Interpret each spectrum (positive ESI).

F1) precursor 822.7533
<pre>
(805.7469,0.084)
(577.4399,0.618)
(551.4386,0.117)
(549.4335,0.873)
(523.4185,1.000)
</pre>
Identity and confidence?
Ion formula probably C51H100NO6+. This scan alone may not settle the call. Much of the strong signal is not assigned to this ion. Retention time: 27.6 min.

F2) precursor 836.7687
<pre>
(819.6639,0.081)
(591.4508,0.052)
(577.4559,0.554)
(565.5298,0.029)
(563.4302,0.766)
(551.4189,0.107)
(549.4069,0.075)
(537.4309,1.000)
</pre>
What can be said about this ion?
The ion is C52H102NO6+. This scan alone may not settle the call. Much of the strong signal is not assigned to this ion. Retention time: 27.8 min.

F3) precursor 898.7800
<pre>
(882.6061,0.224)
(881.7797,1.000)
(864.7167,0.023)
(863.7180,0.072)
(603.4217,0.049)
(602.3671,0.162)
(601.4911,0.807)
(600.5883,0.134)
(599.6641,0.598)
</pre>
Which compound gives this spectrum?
Ion formula probably C57H104NO6+. This scan alone may not settle the call. Much of the strong signal is not assigned to this ion. Retention time: 27.2 min.

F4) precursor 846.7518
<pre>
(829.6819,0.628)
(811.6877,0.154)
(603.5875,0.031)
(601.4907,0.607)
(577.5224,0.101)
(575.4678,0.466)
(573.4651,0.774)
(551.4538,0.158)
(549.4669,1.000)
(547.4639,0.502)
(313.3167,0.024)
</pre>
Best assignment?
Ion formula probably C53H100NO6+. Much of the strong signal is not assigned to this ion. Retention time: 27.2 min.

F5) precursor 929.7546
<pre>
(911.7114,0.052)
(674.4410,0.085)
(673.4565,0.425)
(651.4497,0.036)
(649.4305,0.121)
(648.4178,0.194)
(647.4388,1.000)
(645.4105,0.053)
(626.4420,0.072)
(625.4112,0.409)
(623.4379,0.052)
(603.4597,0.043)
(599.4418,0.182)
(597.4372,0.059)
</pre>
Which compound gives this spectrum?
The ion is C59H102NaO6+. This scan alone may not settle the call. Much of the strong signal is not assigned to this ion. Retention time: 27.5 min.

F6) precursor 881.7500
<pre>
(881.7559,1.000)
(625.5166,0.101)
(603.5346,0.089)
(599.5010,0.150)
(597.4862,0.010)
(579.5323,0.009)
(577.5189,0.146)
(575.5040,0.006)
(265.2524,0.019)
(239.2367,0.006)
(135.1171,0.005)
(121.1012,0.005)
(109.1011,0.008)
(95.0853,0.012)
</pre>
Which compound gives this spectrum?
Fragments with one fitting formula: 109.1011 C8H13+, 95.0853 C7H11+. Retention time: 28.1 min.

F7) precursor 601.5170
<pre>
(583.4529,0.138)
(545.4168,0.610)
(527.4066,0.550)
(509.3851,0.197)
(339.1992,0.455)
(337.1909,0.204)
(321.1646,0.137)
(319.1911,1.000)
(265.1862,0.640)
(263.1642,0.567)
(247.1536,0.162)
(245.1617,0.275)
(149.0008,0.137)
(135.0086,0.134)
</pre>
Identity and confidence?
Ion formula probably C39H69O4+. This scan alone may not settle the call. Much of the strong signal is not assigned to this ion. Retention time: 27.6 min.

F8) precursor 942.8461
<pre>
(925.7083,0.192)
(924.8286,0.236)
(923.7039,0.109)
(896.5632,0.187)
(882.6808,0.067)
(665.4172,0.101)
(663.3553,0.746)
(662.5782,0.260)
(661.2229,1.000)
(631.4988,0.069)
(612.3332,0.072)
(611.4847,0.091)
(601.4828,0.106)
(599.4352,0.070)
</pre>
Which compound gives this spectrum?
Ion formula probably C60H112NO6+. Retention time: 27.3 min.

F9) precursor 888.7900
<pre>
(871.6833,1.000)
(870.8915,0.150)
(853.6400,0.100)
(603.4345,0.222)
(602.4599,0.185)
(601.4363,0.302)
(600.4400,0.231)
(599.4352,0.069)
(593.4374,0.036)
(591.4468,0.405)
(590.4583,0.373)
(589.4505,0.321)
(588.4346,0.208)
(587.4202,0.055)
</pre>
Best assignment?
Ion formula probably C56H104NO6+. The selected precursor is its M+2 isotope peak. Retention time: 27.4 min.

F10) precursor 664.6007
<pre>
(647.6399,0.102)
(646.6736,0.051)
(629.6319,0.041)
(608.3874,0.667)
(607.4329,0.088)
(552.3838,0.107)
(551.3205,0.033)
(369.3395,1.000) <C26H43N+•>
(367.3871,0.025)
</pre>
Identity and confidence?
Ion formula probably C45H78NO2+. This scan alone may not settle the call. Retention time: 27.8 min.

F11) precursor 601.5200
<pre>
(601.5178,1.000) <C39H69O4+ precursor>
(265.2527,0.175) <C18H33O+>
(263.2371,0.226) <C18H31O+>
(163.1481,0.114) <C12H19+>
(149.1325,0.181) <C11H17+>
(137.1325,0.117) <C10H17+>
(135.1168,0.292) <C10H15+>
(123.1168,0.236) <C9H15+>
(121.1011,0.331) <C9H13+>
(109.1010,0.398) <C8H13+>
(107.0854,0.155) <C8H11+>
(97.1010,0.190) <C7H13+>
(95.0853,0.618) <C7H11+>
(93.0696,0.181) <C7H9+>
</pre>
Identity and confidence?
Likely formula C39H70O5 ([M+H-H2O]+, ion C39H69O4+). Retention time: 27.3 min.

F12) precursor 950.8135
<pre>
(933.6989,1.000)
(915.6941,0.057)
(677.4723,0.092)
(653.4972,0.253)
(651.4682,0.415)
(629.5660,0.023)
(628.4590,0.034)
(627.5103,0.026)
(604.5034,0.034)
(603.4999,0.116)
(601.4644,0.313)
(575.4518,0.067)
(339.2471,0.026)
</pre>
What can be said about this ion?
The ion is C61H108NO6+. This scan alone may not settle the call. Much of the strong signal is not assigned to this ion. Retention time: 27.4 min.

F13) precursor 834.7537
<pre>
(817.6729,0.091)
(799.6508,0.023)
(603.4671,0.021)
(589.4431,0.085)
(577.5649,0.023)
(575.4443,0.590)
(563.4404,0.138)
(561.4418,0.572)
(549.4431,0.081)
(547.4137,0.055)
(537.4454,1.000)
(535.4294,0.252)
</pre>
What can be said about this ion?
The ion is C52H100NO6+. This scan alone may not settle the call. Much of the strong signal is not assigned to this ion. Retention time: 27.4 min.

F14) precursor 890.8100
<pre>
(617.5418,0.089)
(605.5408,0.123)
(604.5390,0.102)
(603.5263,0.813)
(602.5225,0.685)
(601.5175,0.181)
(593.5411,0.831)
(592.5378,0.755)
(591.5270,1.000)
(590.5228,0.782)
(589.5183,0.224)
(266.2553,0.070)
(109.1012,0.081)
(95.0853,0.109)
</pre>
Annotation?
The ion is C56H106NO6+. The selected precursor is its M+2 isotope peak. Retention time: 27.9 min.

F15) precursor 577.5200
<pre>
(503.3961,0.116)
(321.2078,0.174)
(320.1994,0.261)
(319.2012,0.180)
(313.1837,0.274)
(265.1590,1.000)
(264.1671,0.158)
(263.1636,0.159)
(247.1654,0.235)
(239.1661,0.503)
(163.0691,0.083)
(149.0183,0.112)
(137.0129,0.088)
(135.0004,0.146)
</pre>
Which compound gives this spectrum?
The ion is C37H69O4+. This scan alone may not settle the call. Retention time: 27.7 min.

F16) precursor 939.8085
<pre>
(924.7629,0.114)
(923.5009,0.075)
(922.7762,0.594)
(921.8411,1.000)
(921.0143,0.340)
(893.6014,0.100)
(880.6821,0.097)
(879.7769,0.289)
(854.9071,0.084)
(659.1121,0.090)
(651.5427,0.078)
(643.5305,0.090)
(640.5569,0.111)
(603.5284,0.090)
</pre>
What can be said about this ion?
Ion formula probably C59H107N2O6+. Another ion of the same compound would help confirm this. Retention time: 27.3 min.

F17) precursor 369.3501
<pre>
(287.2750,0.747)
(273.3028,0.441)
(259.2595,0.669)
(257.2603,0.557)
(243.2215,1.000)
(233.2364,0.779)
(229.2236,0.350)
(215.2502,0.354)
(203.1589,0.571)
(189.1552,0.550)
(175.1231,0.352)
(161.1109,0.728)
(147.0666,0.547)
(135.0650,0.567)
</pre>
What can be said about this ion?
Ion formula probably C27H45+. This scan alone may not settle the call. Much of the strong signal is not assigned to this ion. Retention time: 27.8 min.

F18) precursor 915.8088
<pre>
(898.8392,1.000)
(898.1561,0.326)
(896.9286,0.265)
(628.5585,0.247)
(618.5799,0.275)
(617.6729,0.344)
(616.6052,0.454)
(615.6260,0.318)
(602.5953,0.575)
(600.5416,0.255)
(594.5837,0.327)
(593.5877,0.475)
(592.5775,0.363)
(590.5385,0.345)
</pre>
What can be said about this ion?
Ion formula probably C57H107N2O6+. Another ion of the same compound would help confirm this. Retention time: 27.7 min.

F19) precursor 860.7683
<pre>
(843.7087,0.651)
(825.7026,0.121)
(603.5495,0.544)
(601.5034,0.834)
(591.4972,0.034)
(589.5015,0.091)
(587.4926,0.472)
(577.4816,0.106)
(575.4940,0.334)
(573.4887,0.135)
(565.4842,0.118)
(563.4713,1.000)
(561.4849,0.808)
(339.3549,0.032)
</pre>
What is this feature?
The ion is C54H102NO6+. Retention time: 27.5 min.

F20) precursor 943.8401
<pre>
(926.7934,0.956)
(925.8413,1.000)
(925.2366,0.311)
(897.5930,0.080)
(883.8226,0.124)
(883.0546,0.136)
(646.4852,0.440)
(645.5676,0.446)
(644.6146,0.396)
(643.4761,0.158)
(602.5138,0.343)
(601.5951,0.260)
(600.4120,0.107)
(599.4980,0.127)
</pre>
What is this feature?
Ion formula probably C59H111N2O6+. Another ion of the same compound would help confirm this. Retention time: 28.1 min.

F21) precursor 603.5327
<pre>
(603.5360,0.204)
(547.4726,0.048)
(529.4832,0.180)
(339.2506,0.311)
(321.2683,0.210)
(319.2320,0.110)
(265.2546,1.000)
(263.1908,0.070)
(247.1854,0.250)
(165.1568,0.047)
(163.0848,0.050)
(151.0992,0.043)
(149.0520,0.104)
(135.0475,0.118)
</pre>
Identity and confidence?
The ion is C39H71O4+. This scan alone may not settle the call. Retention time: 28.1 min.

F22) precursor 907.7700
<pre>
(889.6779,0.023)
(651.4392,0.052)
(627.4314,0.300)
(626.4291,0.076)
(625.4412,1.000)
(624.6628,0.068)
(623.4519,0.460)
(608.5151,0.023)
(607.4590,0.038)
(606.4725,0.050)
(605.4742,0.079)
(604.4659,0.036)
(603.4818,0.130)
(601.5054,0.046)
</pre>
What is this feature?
The ion is C57H104NaO6+. This scan alone may not settle the call. Retention time: 28.1 min.

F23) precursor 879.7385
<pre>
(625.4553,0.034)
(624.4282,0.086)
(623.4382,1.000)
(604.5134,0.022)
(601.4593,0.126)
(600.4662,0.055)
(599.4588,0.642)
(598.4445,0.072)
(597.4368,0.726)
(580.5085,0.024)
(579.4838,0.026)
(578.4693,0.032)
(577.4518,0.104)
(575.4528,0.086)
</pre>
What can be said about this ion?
The ion is C55H100NaO6+. This scan alone may not settle the call. Much of the strong signal is not assigned to this ion. Retention time: 27.7 min.

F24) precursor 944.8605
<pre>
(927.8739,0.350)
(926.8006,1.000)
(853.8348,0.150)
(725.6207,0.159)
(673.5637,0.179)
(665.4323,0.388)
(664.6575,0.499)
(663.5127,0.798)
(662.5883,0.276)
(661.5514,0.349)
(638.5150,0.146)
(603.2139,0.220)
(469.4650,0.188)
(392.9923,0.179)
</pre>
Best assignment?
Ion formula probably C60H114NO6+. Retention time: 27.7 min.

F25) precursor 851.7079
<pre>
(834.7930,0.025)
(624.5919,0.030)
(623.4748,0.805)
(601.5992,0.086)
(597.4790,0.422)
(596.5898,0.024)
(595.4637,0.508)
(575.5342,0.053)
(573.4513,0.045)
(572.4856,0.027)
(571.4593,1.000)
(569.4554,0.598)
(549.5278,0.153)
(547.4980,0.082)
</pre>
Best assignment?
The ion is C53H96NaO6+. This scan alone may not settle the call. Much of the strong signal is not assigned to this ion. Retention time: 27.2 min.

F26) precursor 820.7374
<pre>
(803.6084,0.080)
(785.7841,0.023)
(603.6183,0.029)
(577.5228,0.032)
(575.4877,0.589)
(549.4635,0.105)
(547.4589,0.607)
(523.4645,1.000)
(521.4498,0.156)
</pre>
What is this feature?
The ion is C51H98NO6+. Retention time: 27.2 min.

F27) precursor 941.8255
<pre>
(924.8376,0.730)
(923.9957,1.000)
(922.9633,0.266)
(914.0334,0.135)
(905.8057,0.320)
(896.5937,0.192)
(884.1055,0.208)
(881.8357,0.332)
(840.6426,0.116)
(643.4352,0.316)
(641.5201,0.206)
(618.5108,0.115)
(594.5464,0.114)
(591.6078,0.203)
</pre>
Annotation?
The ion is C59H109N2O6+. Another ion of the same compound would help confirm this. Retention time: 27.7 min.

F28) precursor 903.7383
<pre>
(885.8159,0.048)
(647.4924,0.262)
(626.5478,0.050)
(625.5195,0.557) <C41H69O4+>
(624.5065,0.109)
(623.5007,0.971) <C39H68NaO4+>
(622.5182,0.134)
(621.5142,1.000)
(620.5193,0.036)
(619.4709,0.194) <C39H64NaO4+>
(603.5596,0.071)
(601.5417,0.112) <C36H73O6+>
(599.5122,0.136)
(597.5074,0.185)
</pre>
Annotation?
The ion is C57H100NaO6+. This scan alone may not settle the call. Retention time: 27.4 min.

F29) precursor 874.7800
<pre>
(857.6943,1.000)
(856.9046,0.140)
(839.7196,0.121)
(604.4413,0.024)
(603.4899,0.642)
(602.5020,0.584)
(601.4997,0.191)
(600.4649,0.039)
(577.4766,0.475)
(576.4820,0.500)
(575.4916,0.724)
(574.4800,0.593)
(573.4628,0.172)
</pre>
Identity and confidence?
Ion formula probably C55H104NO6+. This scan alone may not settle the call. Much of the strong signal is not assigned to this ion. Retention time: 27.1 min.

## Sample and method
Sample origin: Homo sapiens
Instrument: LTQ Velos ETD
Clinical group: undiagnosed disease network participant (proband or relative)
Material: blood plasma
Method: LC-MS/MS lipidomics positive mode
Dataset: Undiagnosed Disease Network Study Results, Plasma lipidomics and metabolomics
